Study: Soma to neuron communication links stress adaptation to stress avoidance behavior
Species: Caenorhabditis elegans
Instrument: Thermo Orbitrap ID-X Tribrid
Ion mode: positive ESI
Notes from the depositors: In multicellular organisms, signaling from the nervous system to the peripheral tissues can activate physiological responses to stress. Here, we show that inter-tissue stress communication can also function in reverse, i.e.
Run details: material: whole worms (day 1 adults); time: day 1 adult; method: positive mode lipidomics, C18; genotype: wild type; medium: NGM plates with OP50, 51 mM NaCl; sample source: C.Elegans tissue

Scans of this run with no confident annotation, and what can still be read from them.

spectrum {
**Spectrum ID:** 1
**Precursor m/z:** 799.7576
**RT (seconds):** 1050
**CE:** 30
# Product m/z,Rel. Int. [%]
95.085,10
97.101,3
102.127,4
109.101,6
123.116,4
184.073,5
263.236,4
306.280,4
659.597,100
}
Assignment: Small ions: 109.101 C8H13+, 95.085 C7H11+.

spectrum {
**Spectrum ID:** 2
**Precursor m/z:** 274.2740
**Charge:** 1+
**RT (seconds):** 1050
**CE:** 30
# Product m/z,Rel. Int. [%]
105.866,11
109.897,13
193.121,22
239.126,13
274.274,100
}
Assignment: Best ion formula, uncertain: C16H36NO2+. The spectrum may be mixed.

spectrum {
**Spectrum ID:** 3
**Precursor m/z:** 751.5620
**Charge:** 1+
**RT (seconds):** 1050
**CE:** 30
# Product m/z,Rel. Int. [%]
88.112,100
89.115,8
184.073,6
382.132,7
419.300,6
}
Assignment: Composition C42H81NaO7P+; not identified further. This ion alone may not settle the call. Some main peaks are unassigned, so the spectrum may be mixed.

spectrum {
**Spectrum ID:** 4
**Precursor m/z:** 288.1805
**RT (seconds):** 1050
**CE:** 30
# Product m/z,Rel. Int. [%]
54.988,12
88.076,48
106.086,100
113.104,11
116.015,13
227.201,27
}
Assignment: Candidate ion formulas, none certain: C14H26NO5+ (score 0.60, explains 52%). If C14H26NO5+: main product ions: 106.086 C4H12NO2+, 88.076 C4H10NO+. The spectrum may be mixed.

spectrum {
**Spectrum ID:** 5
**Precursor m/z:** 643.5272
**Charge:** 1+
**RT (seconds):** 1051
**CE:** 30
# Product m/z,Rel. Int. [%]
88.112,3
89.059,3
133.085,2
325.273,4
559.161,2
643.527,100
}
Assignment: Best ion formula, uncertain: C39H72NaO5+.
Fragment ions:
- m/z 643.527 C39H72NaO5+ precursor
- m/z 325.273 C20H37O3+

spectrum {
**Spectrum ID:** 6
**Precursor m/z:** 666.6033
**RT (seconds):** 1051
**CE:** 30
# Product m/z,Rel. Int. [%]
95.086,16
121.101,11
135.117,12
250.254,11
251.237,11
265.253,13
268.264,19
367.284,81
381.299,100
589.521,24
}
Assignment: Ion C41H80NO5+, likely [M+NH4]+ of C41H76O5; structure open. (p = 0.87) The spectrum may be mixed.
Fragment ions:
- m/z 381.299 C23H41O4+
- m/z 367.284 C22H39O4+
- m/z 268.264 C17H34NO+
- m/z 251.237 C17H31O+
- m/z 135.117 C10H15+
- m/z 121.101 C9H13+
- m/z 95.086 C7H11+

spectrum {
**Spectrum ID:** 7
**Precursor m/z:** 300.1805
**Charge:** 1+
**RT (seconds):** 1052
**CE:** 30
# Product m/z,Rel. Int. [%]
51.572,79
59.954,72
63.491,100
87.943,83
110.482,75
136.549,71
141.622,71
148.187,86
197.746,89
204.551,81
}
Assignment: Best ion formula, uncertain: C15H26NO5+. Some main peaks are unassigned, so the spectrum may be mixed. The spectrum may be mixed.

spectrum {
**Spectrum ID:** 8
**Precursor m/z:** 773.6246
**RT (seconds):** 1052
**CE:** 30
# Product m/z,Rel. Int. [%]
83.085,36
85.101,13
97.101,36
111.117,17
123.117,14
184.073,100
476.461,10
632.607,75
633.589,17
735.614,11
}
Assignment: Best ion formula, uncertain: C44H87NO7P+. Likely class: Glycerophospholipids. What was isolated is the M+1 isotope of that ion. (p = 0.88)
